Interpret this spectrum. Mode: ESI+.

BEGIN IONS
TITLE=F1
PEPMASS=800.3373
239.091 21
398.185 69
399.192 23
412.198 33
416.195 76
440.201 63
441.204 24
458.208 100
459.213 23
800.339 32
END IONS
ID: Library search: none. No confident formula. Elutes at 213 s.

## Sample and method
Organism or sample type: Homo sapiens
MS platform: maXis
Preparation in this study: Dry fecal swabs extracted with 90% ethanol, resuspended in 50% methanol; internal standards sulfonamides; C18 reverse-phase UHPLC, Bruker maXis Impact HD, positive ESI.
Study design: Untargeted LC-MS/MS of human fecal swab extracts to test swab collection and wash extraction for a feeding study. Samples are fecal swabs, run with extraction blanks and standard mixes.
Method: C18 RP-UHPLC, positive ESI, Bruker maXis Impact HD
Extract: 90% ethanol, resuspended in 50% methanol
Material: feces (swab extract)
Study: feeding study
Repository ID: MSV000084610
